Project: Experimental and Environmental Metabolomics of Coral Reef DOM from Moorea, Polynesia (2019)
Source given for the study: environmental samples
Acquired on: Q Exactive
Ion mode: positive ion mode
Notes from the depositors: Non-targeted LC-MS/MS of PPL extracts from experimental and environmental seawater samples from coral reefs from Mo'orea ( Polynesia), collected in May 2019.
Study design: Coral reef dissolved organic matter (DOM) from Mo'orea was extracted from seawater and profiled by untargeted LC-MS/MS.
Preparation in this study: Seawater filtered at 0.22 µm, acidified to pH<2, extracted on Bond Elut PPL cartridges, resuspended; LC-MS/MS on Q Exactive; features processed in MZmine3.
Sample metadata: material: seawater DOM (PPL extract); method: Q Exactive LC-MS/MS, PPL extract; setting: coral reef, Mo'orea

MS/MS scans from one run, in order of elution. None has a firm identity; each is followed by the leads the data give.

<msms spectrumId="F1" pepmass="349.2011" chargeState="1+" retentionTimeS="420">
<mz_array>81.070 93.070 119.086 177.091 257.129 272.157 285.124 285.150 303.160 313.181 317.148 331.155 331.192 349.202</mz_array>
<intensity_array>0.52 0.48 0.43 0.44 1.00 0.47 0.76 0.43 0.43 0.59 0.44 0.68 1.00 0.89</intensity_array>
<annotation>"C6H9+" "C7H9+" "C9H11+" "C11H13O2+" "" "" "" "" "" "" "" "" "" "C20H29O5+ (precursor)"</annotation>
</msms>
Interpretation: C20H29O5+; most likely C20H28O5 as [M+H]+. No structure assigned.

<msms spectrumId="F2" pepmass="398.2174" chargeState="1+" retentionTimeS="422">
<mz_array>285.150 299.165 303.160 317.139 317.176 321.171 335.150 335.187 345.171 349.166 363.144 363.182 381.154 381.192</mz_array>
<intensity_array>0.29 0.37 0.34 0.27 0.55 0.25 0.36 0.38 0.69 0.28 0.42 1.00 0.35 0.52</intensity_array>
<annotation>"C18H21O3+" "C19H23O3+ (CH9NO4 lost)" "C18H23O4+ (C2H9NO3 lost)" "C18H21O5+ (C2H11NO2 lost)" "C19H25O4+ (CH7NO3 lost)" "" "C18H23O6+ (C2H9NO lost)" "" "C20H25O5+ (2 H2O + NH3 lost)" "" "" "" "" ""</annotation>
</msms>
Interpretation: C20H32NO7+; most likely C20H28O7 as [M+NH4]+. No structure assigned.

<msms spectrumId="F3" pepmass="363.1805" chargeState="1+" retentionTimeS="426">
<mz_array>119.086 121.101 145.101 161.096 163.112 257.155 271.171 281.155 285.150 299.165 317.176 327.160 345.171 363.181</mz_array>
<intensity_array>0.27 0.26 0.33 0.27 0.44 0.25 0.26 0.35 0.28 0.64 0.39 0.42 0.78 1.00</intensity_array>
<annotation>"C9H11+" "C9H13+" "" "C11H13O+" "C11H15O+" "C17H21O2+" "" "" "" "" "" "" "" "C20H27O6+ (precursor)"</annotation>
</msms>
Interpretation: C20H27O6+; most likely C20H26O6 as [M+H]+. No structure assigned.

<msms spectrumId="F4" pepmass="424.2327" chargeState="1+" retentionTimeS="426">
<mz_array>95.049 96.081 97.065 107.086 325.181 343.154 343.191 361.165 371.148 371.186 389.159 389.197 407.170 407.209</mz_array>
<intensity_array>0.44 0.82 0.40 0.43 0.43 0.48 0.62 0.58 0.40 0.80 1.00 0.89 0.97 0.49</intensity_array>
<annotation>"C6H7O+" "" "C6H9O+" "C8H11+" "C21H25O3+ (CH9NO4 lost)" "C20H23O5+ (C2H11NO2 lost)" "C21H27O4+ (CH7NO3 lost)" "C20H25O6+ (C2H9NO lost)" "" "C22H27O5+ (2 H2O + NH3 lost)" "" "C22H29O6+ (H2O + NH3 lost)" "" ""</annotation>
</msms>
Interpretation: Composition C22H34NO7+; not identified further.

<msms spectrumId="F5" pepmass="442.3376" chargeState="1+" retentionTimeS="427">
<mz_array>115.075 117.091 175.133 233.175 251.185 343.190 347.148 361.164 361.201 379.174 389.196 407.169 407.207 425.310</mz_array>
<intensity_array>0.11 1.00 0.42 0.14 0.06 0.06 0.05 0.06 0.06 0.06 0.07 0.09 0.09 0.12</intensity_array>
<annotation>"C6H11O2+" "C6H13O2+" "C9H19O3+" "C12H25O4+" "C12H27O5+" "" "" "" "" "" "" "" "" "C21H45O8+ (NH3 lost)"</annotation>
</msms>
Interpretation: Tentatively PPG (7), CC(O)COC(C)COC(C)COC(C)COC(C)COC(C)COC(C)CO or a related isomer (C21H44O8, [M+NH4]+). This scan alone may not settle the call.
Possible structures for C21H44O8 [M+NH4]+ (probability): PPG (7), CC(O)COC(C)COC(C)COC(C)COC(C)COC(C)COC(C)CO: 7%; OCCCOCCCOCCCOCCCOCCCOCCCOCCCO: 3%; something else: 90%

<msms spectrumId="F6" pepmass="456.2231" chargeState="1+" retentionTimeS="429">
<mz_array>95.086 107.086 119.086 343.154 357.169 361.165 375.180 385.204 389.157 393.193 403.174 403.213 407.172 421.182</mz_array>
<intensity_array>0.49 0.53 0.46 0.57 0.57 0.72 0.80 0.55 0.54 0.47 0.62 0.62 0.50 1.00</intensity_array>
<annotation>"C7H11+" "C8H11+" "C9H11+" "C20H23O5+" "C21H25O5+ (CH9NO4 lost)" "C20H25O6+ (C2H9NO3 lost)" "C21H27O6+ (CH7NO3 lost)" "" "" "" "" "" "" ""</annotation>
</msms>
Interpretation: C22H34NO9+; most likely C22H30O9 as [M+NH4]+. No structure assigned.

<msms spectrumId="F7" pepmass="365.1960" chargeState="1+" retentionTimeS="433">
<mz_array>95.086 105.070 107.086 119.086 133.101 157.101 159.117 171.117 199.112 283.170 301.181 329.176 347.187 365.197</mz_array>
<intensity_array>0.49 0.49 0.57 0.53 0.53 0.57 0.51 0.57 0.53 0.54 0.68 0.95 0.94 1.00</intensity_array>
<annotation>"C7H11+" "C8H9+" "C8H11+" "C9H11+" "" "C12H13+" "C12H15+" "C13H15+" "C14H15O+" "C19H23O2+ (CH6O4 lost)" "C19H25O3+ (CH2O2 + H2O lost)" "" "" "C20H29O6+ (precursor)"</annotation>
</msms>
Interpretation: C20H29O6+; most likely C20H28O6 as [M+H]+. No structure assigned.

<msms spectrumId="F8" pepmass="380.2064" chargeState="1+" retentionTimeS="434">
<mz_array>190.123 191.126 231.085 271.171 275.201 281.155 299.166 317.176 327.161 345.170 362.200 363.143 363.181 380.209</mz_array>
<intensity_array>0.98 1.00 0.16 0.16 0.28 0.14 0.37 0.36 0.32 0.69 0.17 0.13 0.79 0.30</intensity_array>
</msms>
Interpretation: Composition C20H30NO6+; not identified further.

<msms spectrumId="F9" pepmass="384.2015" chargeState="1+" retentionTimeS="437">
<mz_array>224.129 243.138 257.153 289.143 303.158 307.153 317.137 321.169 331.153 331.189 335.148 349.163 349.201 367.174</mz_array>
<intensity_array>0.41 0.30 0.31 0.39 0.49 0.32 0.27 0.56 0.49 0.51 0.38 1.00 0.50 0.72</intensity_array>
<annotation>"C12H18NO3+" "C16H19O2+" "C17H21O2+" "C17H21O4+ (C2H9NO3 lost)" "" "" "" "C18H25O5+ (CH5NO2 lost)" "" "" "C18H23O6+ (CH7NO lost)" "" "" ""</annotation>
</msms>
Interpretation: Composition C19H30NO7+; not identified further.

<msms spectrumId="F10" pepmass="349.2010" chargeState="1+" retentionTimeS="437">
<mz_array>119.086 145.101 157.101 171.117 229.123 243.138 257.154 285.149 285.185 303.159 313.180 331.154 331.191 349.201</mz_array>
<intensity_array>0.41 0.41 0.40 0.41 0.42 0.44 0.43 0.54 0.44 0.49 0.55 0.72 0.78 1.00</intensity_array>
<annotation>"C9H11+" "" "C12H13+" "C13H15+" "C15H17O2+" "C16H19O2+" "C17H21O2+ (C3H8O3 lost)" "C18H21O3+ (C2H8O2 lost)" "C19H25O2+ (CH2O2 + H2O lost)" "C18H23O4+ (C2H6O lost)" "C20H25O3+ (2 H2O lost)" "" "C20H27O4+ (H2O lost)" "C20H29O5+ (precursor)"</annotation>
</msms>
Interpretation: C20H29O5+; most likely C20H28O5 as [M+H]+. No structure assigned.

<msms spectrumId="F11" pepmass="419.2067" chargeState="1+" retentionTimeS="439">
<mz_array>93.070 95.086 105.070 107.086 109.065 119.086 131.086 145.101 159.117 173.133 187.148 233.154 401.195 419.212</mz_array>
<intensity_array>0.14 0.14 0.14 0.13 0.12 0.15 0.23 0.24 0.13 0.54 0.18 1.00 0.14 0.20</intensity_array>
<annotation>"C7H9+" "C7H11+" "C8H9+" "C8H11+" "C7H9O+" "C9H11+" "C10H11+" "" "C12H15+" "C13H17+" "C14H19+" "C15H21O2+" "" ""</annotation>
</msms>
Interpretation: Composition C23H31O7+; not identified further. This scan alone may not settle the call.

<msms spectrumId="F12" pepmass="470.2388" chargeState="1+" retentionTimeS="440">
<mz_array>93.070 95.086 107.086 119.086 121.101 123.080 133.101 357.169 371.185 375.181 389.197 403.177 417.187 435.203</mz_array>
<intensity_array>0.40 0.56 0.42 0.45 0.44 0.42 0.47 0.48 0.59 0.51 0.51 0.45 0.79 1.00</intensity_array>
<annotation>"C7H9+" "C7H11+" "C8H11+" "C9H11+" "C9H13+" "C8H11O+" "" "C21H25O5+" "C22H27O5+ (CH9NO4 lost)" "C21H27O6+ (C2H9NO3 lost)" "C22H29O6+ (CH7NO3 lost)" "C22H27O7+ (CH9NO2 lost)" "" "C23H31O8+ (H2O + NH3 lost)"</annotation>
</msms>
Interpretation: Tentative composition C23H36NO9+.

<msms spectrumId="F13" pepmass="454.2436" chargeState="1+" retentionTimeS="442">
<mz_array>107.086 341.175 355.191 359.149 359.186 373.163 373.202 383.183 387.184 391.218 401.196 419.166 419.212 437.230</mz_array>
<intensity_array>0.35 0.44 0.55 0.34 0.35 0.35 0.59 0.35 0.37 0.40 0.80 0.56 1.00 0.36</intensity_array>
<annotation>"C8H11+" "C21H25O4+" "C22H27O4+ (CH9NO4 lost)" "C20H23O6+ (C3H13NO2 lost)" "C21H27O5+ (C2H9NO3 lost)" "" "C22H29O5+ (CH7NO3 lost)" "" "" "" "C23H29O6+ (2 H2O + NH3 lost)" "" "" ""</annotation>
</msms>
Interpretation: C23H36NO8+; most likely C23H32O8 as [M+NH4]+. No structure assigned.

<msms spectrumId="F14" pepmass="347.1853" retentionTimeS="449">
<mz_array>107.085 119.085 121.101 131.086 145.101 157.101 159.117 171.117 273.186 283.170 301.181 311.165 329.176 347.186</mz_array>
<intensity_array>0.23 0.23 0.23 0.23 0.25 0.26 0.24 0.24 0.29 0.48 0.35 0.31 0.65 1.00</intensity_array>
<annotation>"C8H11+" "C9H11+" "C9H13+" "C10H11+" "" "C12H13+" "C12H15+" "C13H15+" "C18H25O2+ (C2H2O3 lost)" "C19H23O2+ (CH2O2 + H2O lost)" "C19H25O3+ (CH2O2 lost)" "C20H23O3+ (2 H2O lost)" "" "C20H27O5+ (precursor)"</annotation>
</msms>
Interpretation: Composition C20H27O5+; not identified further.

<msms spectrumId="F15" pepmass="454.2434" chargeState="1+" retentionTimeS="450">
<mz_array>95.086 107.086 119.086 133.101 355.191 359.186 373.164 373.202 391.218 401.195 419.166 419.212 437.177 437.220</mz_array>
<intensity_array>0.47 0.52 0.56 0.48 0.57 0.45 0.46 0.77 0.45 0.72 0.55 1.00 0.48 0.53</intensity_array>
<annotation>"C7H11+" "C8H11+" "C9H11+" "" "C22H27O4+ (CH9NO4 lost)" "C21H27O5+ (C2H9NO3 lost)" "" "C22H29O5+ (CH7NO3 lost)" "" "C23H29O6+ (2 H2O + NH3 lost)" "" "" "" ""</annotation>
</msms>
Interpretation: C23H36NO8+; most likely C23H32O8 as [M+NH4]+. No structure assigned.
